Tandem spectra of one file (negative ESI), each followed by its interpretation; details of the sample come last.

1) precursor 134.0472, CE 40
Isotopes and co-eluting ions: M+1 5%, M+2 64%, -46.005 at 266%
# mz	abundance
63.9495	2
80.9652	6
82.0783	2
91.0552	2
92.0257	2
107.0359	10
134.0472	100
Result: The ion is C5H4N5-. A better scan would help confirm this. (p = 0.98). RT 6.0 min.
Assigned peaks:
- 92.0257: C4H2N3-
- 107.0359: C4H3N4-
- 134.0472: precursor

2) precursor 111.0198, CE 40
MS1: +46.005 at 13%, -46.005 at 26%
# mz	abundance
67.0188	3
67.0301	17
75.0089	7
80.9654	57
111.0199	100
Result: The ion is C4H3N2O2-. A better scan would help confirm this. RT 7.1 min.

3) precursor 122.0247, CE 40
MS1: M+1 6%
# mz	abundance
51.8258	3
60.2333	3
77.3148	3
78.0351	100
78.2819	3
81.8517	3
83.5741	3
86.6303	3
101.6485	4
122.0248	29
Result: Likely formula C6H5NO2 ([M-H]-, ion C6H4NO2-). A better scan would help confirm this. (p = 0.92). RT 7.5 min.
Ranked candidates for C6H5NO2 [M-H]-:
- nicotinic acid, O=C(O)c1cccnc1 0.32
- Isonicotinic acid, O=C(O)c1ccncc1 0.09
- none of these 0.59
Assigned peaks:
- 78.0351: C5H4N-
- 122.0248: precursor

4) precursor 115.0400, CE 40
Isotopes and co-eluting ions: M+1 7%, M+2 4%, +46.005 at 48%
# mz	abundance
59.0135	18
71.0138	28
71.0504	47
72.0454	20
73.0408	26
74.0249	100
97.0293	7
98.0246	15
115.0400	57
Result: The ion is C5H7O3-. RT 9.8 min.

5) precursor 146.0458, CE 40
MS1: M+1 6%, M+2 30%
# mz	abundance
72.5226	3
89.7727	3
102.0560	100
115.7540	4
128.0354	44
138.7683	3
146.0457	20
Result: The ion is C5H8NO4-. (p = 1.00). RT 10.5 min.
Assigned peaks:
- 102.0560: C4H8NO2-
- 128.0354: C5H6NO3-
- 146.0457: precursor

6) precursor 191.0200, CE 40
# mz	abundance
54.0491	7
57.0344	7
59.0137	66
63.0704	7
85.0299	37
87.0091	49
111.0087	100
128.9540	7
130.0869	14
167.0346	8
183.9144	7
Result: Likely Citric acid, O=C(O)CC(O)(CC(=O)O)C(=O)O or a close isomer (C6H8O7, [M-H]-). (p = 0.77). RT 12.4 min.
Ranked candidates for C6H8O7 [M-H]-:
- Citric acid, O=C(O)CC(O)(CC(=O)O)C(=O)O 0.46
- none of these 0.54
Assigned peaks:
- 57.0344: C3H5O-
- 59.0137: C2H3O2-
- 85.0299: C4H5O2-
- 87.0091: C3H3O3-
- 111.0087: C5H3O3-

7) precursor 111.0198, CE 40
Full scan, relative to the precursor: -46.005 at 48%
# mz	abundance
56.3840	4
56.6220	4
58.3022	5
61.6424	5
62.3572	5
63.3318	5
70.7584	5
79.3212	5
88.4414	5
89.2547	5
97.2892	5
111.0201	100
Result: Best ion formula, uncertain: C4H3N2O2-. A better scan would help confirm this. RT 12.6 min.

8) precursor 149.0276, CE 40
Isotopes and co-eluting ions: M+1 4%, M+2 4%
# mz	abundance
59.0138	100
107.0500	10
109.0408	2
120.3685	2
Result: The ion is C5H9O3S-. (p = 0.99). RT 20.0 min.
Assigned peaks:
- 59.0138: C2H3O2-

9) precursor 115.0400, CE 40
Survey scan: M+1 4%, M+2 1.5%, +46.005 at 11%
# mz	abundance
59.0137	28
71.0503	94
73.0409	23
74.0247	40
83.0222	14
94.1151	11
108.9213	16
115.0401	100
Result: The ion is C5H7O3-. A better scan would help confirm this. (p = 0.97). RT 20.6 min.
Assigned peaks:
- 59.0137: C2H3O2-
- 71.0503: C4H7O-
- 115.0401: precursor

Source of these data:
Organism: Mus musculus
Mass spectrometer: Thermo Q Exactive Orbitrap
Preparation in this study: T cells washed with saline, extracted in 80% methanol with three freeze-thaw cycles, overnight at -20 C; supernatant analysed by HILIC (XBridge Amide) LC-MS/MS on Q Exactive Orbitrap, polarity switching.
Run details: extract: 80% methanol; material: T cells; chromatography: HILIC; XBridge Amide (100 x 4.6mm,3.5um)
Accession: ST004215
